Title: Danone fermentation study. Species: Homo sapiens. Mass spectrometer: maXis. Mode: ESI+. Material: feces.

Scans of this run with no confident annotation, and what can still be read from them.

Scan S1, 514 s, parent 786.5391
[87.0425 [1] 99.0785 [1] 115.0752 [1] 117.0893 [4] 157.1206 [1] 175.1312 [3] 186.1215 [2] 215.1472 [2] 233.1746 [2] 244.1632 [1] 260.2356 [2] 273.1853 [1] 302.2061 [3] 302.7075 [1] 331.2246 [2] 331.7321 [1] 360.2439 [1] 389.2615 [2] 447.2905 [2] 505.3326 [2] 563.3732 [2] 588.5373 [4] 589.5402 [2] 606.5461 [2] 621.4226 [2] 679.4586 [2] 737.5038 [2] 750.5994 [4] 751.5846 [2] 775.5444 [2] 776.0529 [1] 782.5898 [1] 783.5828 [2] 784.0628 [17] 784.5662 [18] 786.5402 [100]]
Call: Best ion formula, uncertain: C46H77NO7P+. A better scan would help confirm this.

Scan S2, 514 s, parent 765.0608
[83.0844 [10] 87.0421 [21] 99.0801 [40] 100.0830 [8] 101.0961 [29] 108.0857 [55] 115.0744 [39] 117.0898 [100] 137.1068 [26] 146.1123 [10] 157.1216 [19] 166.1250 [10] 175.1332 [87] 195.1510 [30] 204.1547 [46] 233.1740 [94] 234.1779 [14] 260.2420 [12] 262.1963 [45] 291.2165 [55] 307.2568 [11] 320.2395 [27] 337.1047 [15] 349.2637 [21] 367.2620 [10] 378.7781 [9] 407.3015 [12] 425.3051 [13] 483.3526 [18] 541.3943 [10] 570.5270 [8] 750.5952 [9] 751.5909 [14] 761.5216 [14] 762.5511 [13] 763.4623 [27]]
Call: Low-mass fragments fit 137.1068 C8H13N2+, 101.0961 C6H13O+, 83.0844 C6H11+. No formula scored well. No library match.

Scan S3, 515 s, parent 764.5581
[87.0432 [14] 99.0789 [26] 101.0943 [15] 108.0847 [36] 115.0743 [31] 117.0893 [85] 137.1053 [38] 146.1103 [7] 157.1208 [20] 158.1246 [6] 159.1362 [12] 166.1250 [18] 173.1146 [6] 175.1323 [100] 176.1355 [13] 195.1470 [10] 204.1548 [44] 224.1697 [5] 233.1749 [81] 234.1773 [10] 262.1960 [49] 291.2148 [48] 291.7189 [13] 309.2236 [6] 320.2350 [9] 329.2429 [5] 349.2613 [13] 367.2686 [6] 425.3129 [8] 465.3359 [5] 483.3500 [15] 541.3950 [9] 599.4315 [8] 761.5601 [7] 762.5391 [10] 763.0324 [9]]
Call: Best ion formula, uncertain: C44H79NO7P+. A better scan would help confirm this.

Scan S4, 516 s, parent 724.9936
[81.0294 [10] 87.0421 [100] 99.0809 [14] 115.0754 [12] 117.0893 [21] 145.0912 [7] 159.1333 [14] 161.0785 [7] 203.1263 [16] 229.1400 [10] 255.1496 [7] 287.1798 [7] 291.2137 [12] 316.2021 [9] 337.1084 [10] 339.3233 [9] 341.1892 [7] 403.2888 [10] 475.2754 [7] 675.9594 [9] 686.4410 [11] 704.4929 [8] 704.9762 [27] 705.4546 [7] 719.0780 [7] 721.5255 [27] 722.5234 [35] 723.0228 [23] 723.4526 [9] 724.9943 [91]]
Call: Low-mass fragments fit 115.0754 C6H11O2+, 99.0809 C6H11O+. No formula scored well. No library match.

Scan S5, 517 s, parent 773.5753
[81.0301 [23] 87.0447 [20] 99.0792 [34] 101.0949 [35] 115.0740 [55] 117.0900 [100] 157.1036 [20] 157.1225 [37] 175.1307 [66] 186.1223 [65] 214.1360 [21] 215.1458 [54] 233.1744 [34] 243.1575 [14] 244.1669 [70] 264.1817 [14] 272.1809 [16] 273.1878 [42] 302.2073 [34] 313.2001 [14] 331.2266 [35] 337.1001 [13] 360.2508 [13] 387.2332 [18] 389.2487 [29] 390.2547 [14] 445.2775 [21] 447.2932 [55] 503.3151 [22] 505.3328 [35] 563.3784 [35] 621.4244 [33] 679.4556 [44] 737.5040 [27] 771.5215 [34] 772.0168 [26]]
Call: Low-mass fragments fit 157.1225 C9H17O2+, 87.0447 C4H7O2+. No formula scored well. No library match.

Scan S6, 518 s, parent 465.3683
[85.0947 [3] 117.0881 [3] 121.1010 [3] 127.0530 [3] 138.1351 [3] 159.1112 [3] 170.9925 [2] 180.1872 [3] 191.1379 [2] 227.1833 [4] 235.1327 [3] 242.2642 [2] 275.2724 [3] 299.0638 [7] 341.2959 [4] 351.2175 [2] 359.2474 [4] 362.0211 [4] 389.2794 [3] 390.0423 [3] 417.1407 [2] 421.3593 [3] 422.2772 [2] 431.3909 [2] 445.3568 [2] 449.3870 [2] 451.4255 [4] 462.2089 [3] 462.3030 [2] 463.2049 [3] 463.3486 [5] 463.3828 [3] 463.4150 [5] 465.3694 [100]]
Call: Best ion formula, uncertain: C30H50NaO2+. A better scan would help confirm this.

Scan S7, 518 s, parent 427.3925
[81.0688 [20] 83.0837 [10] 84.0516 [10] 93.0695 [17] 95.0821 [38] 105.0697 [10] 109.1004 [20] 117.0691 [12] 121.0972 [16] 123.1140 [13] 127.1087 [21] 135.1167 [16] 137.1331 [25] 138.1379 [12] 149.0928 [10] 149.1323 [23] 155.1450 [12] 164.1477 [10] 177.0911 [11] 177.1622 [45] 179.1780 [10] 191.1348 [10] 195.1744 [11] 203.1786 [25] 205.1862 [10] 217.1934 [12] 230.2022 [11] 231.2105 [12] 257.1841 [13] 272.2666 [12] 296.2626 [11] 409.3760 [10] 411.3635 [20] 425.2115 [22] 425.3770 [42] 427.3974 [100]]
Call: Low-mass fragments fit 149.1323 C11H17+, 135.1167 C10H15+, 117.0691 C9H9+, 109.1004 C8H13+, 105.0697 C8H9+, 93.0695 C7H9+, 81.0688 C6H9+. No formula scored well. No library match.

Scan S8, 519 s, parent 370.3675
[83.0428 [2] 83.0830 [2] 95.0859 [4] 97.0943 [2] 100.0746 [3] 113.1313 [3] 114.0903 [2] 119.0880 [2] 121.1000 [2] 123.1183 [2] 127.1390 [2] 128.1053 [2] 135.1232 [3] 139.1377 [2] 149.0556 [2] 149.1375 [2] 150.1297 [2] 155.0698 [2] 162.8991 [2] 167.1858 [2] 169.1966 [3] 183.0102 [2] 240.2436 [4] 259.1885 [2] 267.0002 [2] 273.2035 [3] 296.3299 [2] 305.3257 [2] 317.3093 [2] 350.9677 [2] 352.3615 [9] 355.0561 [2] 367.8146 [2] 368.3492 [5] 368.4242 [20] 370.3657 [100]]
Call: Best ion formula, uncertain: C23H48NO2+.

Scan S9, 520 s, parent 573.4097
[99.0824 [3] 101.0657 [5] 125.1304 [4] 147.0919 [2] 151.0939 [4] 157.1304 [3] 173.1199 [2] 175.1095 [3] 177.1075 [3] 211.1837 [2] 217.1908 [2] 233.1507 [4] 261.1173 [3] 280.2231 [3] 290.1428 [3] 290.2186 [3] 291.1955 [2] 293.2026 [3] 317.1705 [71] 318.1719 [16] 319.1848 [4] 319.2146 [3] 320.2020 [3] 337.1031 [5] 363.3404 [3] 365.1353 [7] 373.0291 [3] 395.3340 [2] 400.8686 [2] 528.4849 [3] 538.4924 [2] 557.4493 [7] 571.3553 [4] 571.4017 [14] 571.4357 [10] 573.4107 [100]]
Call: Best ion formula, uncertain: C33H58NaO6+. A better scan would help confirm this.
Assigned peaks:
  m/z 175.1095 C10H16NaO+
  m/z 233.1507 C13H22NaO2+
  m/z 317.1705 C17H26NaO4+
  m/z 573.4107 C33H58NaO6+ precursor

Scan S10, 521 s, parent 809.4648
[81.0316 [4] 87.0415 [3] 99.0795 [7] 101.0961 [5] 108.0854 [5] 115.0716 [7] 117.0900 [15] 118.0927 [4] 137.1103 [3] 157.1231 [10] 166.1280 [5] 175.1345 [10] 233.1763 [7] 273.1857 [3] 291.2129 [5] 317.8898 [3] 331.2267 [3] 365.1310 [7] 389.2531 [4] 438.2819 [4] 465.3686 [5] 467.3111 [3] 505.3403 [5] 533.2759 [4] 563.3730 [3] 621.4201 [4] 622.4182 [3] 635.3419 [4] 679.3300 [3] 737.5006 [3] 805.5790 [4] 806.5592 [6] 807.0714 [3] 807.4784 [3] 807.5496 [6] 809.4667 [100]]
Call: Best ion formula, uncertain: C43H69O14+. A better scan would help confirm this.

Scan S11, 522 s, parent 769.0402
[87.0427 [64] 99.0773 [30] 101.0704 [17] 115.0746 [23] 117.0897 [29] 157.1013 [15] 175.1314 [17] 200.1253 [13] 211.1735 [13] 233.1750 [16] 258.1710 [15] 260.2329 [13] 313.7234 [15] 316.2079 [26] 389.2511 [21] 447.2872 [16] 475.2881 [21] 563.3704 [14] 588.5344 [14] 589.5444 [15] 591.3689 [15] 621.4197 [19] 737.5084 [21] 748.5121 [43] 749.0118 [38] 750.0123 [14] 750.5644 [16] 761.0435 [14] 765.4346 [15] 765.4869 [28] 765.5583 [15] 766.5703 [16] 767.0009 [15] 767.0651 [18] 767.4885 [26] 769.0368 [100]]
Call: Low-mass fragments fit 157.1013 C12H13+, 101.0704 C4H9N2O+. No formula scored well. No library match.

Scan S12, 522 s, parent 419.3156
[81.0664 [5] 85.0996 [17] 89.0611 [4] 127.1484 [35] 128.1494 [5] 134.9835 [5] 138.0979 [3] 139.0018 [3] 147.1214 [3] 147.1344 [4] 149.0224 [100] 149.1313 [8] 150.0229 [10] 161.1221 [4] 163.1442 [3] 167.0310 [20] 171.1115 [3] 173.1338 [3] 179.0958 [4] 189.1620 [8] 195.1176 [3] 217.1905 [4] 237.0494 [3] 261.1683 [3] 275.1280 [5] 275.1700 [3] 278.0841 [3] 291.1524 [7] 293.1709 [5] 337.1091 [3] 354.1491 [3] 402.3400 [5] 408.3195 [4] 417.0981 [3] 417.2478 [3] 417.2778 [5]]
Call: Likely formula C26H42O4 ([M+H]+, ion C26H43O4+). A better scan would help confirm this.
Assigned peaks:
  m/z 127.1484 C9H19+
  m/z 149.0224 C8H5O3+
  m/z 149.1313 C11H17+
  m/z 189.1620 C14H21+
Structure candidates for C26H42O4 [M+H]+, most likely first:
  23% Diisononyl phthalate, CC(C)CCCCCCOC(=O)c1ccccc1C(=O)OCCCCCCC(C)C
  4% bis(4,5-dimethylheptyl) benzene-1,2-dicarboxylate, CCC(C)C(C)CCCOC(=O)c1ccccc1C(=O)OCCCC(C)C(C)CC
  3% CCCC(C)(C)CCCOC(=O)c1ccccc1C(=O)OCCCC(C)CC(C)C
  3% Bis(3,5,5-trimethylhexyl) phthalate, CC(CCOC(=O)c1ccccc1C(=O)OCCC(C)CC(C)(C)C)CC(C)(C)C
  67% none of these

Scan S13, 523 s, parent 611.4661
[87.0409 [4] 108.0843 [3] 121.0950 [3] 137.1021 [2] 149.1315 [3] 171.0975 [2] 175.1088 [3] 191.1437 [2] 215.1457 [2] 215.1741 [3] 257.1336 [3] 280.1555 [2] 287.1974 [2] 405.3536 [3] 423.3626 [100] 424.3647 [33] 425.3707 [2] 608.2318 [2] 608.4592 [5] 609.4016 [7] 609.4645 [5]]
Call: Likely formula C39H62O5 ([M+H]+, ion C39H63O5+).
Assigned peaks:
  m/z 423.3626 C30H47O+

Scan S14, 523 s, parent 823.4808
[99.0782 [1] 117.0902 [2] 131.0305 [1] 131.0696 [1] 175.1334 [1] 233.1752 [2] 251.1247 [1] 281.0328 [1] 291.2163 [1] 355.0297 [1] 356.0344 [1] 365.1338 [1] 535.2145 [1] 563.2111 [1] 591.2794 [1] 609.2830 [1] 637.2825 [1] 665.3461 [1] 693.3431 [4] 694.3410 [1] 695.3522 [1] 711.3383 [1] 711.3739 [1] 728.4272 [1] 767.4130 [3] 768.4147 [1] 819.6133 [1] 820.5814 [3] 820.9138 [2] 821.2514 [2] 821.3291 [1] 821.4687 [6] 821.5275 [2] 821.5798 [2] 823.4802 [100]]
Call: Best ion formula, uncertain: C42H72NaO14+. A better scan would help confirm this.

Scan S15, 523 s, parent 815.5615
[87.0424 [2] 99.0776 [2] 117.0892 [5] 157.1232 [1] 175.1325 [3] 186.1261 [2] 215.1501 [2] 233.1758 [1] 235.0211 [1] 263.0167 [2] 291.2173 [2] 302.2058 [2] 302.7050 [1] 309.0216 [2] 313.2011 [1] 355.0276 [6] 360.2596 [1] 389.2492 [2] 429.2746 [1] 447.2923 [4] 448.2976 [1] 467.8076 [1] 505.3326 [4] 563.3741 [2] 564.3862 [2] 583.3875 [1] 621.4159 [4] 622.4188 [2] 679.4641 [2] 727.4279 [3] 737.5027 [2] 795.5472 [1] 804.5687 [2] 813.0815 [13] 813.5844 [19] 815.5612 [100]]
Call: Best ion formula, uncertain: C42H82NNaO10P+. What was isolated is the M+1 isotope of that ion.

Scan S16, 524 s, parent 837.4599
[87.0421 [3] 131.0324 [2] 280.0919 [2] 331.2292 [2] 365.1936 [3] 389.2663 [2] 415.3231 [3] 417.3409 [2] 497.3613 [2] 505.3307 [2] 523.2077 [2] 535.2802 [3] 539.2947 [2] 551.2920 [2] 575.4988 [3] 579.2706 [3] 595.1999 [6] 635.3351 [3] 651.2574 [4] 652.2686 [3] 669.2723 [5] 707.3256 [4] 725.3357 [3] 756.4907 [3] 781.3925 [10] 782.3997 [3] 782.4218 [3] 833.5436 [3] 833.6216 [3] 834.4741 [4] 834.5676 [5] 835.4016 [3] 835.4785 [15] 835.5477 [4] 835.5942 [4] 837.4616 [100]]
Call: Best ion formula, uncertain: C42H70NaO15+.
